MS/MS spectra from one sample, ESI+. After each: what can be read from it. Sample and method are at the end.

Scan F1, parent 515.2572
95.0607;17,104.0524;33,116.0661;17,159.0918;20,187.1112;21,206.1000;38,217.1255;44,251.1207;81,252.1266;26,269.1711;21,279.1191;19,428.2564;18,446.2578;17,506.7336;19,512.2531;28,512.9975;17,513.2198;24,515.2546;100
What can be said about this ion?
Fragments with one fitting formula: 159.0918 C10H11N2+, 95.0607 C5H7N2+. Candidate ion formulas, none certain: C28H39N2O5S+, score 0.14. RT 2.8 min.

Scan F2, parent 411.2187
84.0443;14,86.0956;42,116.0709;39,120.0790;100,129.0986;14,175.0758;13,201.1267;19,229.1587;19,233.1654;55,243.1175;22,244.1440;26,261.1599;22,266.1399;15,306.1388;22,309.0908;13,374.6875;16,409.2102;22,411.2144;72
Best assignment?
Fragments with one fitting formula: 116.0709 C5H10NO2+, 86.0956 C5H12N+, 84.0443 C4H6NO+. RT 2.9 min.

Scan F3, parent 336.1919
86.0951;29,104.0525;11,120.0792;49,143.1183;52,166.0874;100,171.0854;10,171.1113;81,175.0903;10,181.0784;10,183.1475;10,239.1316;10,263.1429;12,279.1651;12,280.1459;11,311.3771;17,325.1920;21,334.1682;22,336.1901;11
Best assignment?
Tentative composition C17H26N3O4+. RT 2.9 min.

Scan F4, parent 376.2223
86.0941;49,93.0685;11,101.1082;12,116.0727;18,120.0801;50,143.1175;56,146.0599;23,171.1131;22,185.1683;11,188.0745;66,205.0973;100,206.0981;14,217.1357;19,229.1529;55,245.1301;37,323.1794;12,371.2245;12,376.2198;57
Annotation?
Likely formula C20H29N3O4 ([M+H]+, ion C20H30N3O4+). RT 3.0 min.

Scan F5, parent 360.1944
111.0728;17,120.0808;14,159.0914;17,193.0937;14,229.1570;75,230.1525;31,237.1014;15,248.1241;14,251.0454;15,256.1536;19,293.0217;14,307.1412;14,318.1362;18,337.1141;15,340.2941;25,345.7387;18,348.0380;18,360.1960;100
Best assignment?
Tentative composition C16H30N3O4S+. This scan alone may not settle the call. RT 3.0 min.

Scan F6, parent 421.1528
86.0988;21,120.0797;15 = C8H10N+,157.0769;55,185.0722;34,211.0571;17 = C14H11S+,213.1145;25 = C14H15NO+•,227.0448;18,233.1623;13,255.0779;100,256.0731;19,260.1297;14,272.1042;29,317.1865;16 = C18H25N2O3+,322.1273;16 = C14H18N4O5+•,331.2180;13,334.1231;12,382.1983;12,419.2330;11
Best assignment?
Tentative composition C19H25N4O5S+. This scan alone may not settle the call. Estimated probability 0.63. RT 3.0 min.

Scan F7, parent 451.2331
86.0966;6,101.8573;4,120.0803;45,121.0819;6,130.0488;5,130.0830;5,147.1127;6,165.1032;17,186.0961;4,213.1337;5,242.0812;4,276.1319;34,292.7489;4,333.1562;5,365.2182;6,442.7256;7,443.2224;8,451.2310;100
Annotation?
Fragments with one fitting formula: 147.1127 C6H15N2O2+, 120.0803 C8H10N+, 86.0966 C5H12N+. RT 3.1 min.

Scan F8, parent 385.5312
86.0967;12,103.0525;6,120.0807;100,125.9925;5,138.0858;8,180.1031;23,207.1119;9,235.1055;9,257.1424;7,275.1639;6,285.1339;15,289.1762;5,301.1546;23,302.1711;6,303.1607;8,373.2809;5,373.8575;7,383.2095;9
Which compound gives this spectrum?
Fragments with one fitting formula: 120.0807 C8H10N+, 86.0967 C5H12N+. RT 3.1 min.

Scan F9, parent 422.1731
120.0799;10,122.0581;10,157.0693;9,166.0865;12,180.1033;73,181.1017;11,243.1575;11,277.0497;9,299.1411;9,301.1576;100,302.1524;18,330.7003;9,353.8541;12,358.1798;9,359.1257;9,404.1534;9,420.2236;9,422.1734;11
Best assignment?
Fragments with one fitting formula: 166.0865 C9H12NO2+, 120.0799 C8H10N+. RT 3.1 min.

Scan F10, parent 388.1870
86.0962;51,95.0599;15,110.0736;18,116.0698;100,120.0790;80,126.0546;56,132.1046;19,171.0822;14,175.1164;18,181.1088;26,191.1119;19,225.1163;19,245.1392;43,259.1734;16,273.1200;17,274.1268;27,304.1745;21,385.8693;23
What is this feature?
Likely formula C20H25N3O5 ([M+H]+, ion C20H26N3O5+). RT 3.1 min.

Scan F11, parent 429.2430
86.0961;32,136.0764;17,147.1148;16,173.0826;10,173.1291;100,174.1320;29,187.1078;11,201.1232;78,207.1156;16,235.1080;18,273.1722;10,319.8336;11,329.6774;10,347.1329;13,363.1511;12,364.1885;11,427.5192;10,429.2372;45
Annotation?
Fragments with one fitting formula: 86.0961 C5H12N+. RT 3.2 min.

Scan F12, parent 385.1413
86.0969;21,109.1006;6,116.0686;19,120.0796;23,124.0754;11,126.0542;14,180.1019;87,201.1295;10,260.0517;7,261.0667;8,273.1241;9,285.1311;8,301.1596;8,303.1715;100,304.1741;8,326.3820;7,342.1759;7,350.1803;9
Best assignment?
Fragments with one fitting formula: 124.0754 C7H10NO+, 109.1006 C8H13+, 86.0969 C5H12N+. RT 3.2 min.

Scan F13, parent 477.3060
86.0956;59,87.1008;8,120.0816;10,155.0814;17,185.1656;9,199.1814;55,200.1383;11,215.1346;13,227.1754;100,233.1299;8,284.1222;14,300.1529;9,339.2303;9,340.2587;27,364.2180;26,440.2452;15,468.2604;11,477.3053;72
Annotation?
Fragments with one fitting formula: 155.0814 C7H11N2O2+, 86.0956 C5H12N+. RT 3.2 min.

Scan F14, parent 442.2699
86.0957;100 = C5H12N+,136.0741;22,183.1479;16 = C10H19N2O+,189.1283;17,190.0927;20,199.1802;65 = C11H23N2O+,223.1065;40 = C11H15N2O3+,227.1751;22 = C12H23N2O2+,229.1571;21,231.1759;22,279.1364;20 = C19H19O2+,305.1210;22,380.1632;19,434.6932;15,439.2957;15,440.2199;32,440.2896;21,442.2714;87 = C25H36N3O4+ (precursor)
Identity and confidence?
Tentative composition C25H36N3O4+. Estimated probability 0.54. RT 3.2 min.

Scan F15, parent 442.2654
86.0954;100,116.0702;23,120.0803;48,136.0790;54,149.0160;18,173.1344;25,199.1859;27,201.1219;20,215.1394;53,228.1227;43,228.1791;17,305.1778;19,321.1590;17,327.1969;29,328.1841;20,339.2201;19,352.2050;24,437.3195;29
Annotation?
Fragments with one fitting formula: 120.0803 C8H10N+, 116.0702 C5H10NO2+. RT 3.3 min.

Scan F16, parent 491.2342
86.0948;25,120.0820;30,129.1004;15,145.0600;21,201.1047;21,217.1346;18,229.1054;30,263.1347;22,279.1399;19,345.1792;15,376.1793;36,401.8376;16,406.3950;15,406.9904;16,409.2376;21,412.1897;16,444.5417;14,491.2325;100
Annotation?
Tentative composition C24H35N4O5S+. This scan alone may not settle the call. RT 3.3 min.

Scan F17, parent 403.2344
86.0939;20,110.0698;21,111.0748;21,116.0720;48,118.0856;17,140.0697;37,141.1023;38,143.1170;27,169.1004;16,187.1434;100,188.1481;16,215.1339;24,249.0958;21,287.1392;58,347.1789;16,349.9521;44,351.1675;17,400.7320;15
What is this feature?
Fragments with one fitting formula: 169.1004 C13H13+, 141.1023 C7H13N2O+, 118.0856 C5H12NO2+. RT 3.3 min.

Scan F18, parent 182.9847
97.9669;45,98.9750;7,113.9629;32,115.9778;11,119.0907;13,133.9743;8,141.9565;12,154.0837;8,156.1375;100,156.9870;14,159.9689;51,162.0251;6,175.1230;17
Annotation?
Reads as inorganic or metal-containing ion. Estimated probability 0.80. RT 3.3 min.

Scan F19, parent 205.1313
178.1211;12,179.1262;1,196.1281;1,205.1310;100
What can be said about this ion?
Tentative composition C10H18N2NaO+. This scan alone may not settle the call. RT 3.4 min.

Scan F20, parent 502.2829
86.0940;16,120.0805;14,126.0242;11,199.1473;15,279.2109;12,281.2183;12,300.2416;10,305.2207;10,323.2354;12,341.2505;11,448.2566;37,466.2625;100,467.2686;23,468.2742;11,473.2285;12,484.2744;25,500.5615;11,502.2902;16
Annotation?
Likely formula C25H43NO7S ([M+H]+, ion C25H44NO7S+). RT 3.4 min.

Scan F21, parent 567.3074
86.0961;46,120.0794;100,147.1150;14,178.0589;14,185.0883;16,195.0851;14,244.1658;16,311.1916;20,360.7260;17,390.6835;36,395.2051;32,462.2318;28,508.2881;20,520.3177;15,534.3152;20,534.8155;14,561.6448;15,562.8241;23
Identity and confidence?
Fragments with one fitting formula: 86.0961 C5H12N+. RT 3.4 min.

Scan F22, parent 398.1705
86.0938;15,130.0637;15,164.0391;6,209.1055;7,213.1176;10,227.1173;100 = C14H15N2O+,228.1195;9,234.0638;6,255.1152;26 = C20H15+,270.1067;6 = C11H16N3O5+,283.1035;20,327.1797;7,339.2224;7,345.0915;7,347.8669;8,375.6543;7,381.1874;6,398.1704;57 = C21H24N3O5+ (precursor)
Which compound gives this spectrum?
Tentative composition C21H24N3O5+. Estimated probability 0.54. RT 3.5 min.

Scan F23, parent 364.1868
86.0963;28 = C5H12N+,96.0468;12,110.0604;16 = C6H8NO+,114.0540;27 = C5H8NO2+,116.0679;24,131.0785;11,166.1226;14 = C10H16NO+,184.1578;13,211.0721;12,212.1272;15 = C11H18NO3+,221.0232;13,223.1065;11 = C11H15N2O3+,239.1408;50 = C15H17N3+•,292.1978;27,336.1898;67 = C17H26N3O4+ (loss of CO),337.1979;38,340.1089;12,364.1837;100 = C18H26N3O5+ (precursor)
Best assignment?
Tentative composition C18H26N3O5+. This scan alone may not settle the call. Estimated probability 0.89. RT 3.5 min.

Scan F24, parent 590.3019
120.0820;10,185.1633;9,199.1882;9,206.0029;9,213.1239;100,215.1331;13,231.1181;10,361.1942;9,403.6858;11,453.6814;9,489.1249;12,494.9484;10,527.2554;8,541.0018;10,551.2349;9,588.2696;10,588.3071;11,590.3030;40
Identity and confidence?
The ion is C29H44N5O6S+. This scan alone may not settle the call. RT 3.5 min.

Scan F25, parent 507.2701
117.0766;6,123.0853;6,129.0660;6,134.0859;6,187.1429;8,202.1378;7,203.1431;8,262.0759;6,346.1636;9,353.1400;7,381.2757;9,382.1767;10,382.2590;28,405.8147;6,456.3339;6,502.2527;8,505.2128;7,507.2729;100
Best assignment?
Fragments with one fitting formula: 129.0660 C5H9N2O2+. RT 3.8 min.

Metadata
Organism or sample type: Mus musculus
Mass spectrometer: maXis
Material: feces
Extract: ethanol-water (9:1)
Method: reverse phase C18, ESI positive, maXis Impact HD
Antibiotics: none
Health: HCC
Time: 11 months
Strain: C57Bl/6
Treatment: high-fat diet
Dataset: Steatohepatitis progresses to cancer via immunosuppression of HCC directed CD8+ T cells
